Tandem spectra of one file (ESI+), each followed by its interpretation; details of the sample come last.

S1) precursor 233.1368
215.1289: I = 100 "C11H19O4+ (loss of H2O)", 197.1194: I = 36 "C11H17O3+ (loss of 2 H2O)", 179.1066: I = 12 "C11H15O2+ (loss of 3 H2O)", 179.0894: I = 12, 133.1056: I = 11, 216.1373: I = 10, 215.0576: I = 9, 151.1129: I = 6 "C10H15O+ (loss of CH6O4)", 161.0892: I = 5, 162.1016: I = 5, 152.1107: I = 4, 169.1185: I = 4
Annotation: Best ion formula, uncertain: C11H21O5+. This ion alone may not settle the call. RT = 3.0 min

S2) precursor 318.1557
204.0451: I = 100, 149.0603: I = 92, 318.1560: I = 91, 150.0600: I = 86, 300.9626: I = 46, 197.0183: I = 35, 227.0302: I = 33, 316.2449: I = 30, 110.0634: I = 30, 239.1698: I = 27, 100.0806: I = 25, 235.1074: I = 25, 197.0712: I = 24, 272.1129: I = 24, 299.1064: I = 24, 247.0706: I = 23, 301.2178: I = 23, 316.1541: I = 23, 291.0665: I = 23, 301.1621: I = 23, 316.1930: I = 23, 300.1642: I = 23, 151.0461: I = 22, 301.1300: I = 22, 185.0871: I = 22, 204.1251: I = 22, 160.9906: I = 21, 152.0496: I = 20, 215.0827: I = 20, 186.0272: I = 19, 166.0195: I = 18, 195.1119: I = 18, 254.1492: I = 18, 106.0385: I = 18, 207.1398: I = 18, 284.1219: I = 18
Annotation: Precursor loses NH3 to 301.1300, C2H6O to 272.1129. No confident formula. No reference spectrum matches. RT = 2.1 min

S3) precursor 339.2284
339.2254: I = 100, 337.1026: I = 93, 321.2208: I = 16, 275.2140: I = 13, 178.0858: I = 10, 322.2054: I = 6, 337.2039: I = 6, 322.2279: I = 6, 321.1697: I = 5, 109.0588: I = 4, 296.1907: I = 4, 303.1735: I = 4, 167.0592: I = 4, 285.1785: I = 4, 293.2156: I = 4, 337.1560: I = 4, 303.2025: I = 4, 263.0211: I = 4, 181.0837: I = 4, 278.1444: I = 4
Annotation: Precursor loses H2O to 321.2208, CH2O2 + H2O to 275.2140. No confident formula. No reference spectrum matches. RT = 3.2 min

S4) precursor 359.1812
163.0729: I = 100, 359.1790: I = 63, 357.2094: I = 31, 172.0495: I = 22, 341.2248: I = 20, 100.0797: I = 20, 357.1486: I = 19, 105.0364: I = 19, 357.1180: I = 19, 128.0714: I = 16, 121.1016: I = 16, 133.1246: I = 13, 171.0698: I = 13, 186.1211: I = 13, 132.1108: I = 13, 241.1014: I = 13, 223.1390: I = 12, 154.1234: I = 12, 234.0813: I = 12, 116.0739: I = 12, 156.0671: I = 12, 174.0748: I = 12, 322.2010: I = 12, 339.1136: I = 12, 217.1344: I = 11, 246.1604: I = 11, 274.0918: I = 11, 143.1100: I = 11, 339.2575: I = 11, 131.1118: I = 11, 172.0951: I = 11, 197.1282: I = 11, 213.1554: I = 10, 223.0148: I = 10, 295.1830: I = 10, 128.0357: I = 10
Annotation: Precursor loses C6H10O5 to 197.1282. By mass alone: 121.1016 C9H13+. No confident formula. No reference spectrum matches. RT = 2.6 min

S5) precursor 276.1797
276.1803: I = 100 "C13H26NO5+ precursor", 198.1477: I = 21 "C11H20NO2+ (loss of C2H6O3)", 216.1584: I = 15 "C11H22NO3+ (loss of C2H4O2)", 240.1553: I = 7, 258.1718: I = 5 "C13H24NO4+ (loss of H2O)", 199.1565: I = 4, 214.1771: I = 3, 217.1653: I = 2, 199.1308: I = 2 "C11H19O3+ (loss of C2H7NO2)", 196.1666: I = 2, 259.1749: I = 2, 240.1180: I = 1, 258.1339: I = 1, 222.1256: I = 1, 214.1973: I = 1, 102.0569: I = 1, 223.1406: I = 1, 170.1495: I = 1, 216.0938: I = 1, 274.1690: I = 1, 191.1013: I = 1, 222.1522: I = 1
Annotation: Ion C13H26NO5+, likely [M+H]+ of C13H25NO5; structure open. RT = 2.2 min

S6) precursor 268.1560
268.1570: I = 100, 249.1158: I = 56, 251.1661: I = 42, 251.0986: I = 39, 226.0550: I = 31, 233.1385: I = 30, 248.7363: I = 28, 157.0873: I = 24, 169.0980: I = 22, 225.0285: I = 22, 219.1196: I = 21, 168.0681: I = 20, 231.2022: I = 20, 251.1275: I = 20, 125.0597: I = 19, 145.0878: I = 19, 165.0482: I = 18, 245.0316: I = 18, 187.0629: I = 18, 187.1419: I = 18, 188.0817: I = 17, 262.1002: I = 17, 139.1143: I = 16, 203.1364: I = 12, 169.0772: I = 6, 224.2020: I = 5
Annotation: Best ion formula, uncertain: C14H22NO4+. This ion alone may not settle the call. RT = 2.5 min

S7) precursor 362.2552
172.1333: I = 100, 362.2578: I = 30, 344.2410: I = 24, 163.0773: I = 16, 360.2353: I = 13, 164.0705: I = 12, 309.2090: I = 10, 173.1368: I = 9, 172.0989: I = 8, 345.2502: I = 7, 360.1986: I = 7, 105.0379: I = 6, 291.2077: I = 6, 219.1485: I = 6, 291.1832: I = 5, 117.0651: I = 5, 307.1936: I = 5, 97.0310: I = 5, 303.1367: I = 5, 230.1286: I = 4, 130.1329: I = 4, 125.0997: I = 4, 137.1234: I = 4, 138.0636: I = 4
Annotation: Formula candidates: C18H36NO6+ (55% of fragment height). The first would be C18H35NO6 as [M+H]+. Assuming C18H36NO6+: assigned ions: 344.2410 C18H34NO5+, 309.2090 C18H29O4+, 172.1333 C9H18NO2+, 164.0705 C9H10NO2+. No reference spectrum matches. RT = 3.2 min

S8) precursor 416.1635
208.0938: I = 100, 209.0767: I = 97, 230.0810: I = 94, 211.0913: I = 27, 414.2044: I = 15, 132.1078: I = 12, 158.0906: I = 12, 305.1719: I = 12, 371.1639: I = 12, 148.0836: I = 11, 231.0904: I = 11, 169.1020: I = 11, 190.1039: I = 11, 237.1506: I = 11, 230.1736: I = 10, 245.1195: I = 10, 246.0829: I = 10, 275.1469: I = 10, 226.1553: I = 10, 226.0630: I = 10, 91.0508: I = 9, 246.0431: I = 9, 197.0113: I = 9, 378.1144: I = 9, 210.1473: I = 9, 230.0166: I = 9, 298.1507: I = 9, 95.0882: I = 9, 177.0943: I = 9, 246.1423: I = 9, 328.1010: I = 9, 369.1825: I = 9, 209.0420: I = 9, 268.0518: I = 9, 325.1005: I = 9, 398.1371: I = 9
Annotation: Precursor loses C2H8NO4P to 275.1469. Formula candidates: C21H26N3O4S+ (88% of fragment height). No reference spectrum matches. RT = 2.4 min

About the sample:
Species: Homo sapiens
Acquired on: maXis
Clinical group: deceased
Extract: 80% methanol
Method: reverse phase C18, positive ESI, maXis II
Treatment: decomposition of donor body outdoors
Material: skin swab
Study: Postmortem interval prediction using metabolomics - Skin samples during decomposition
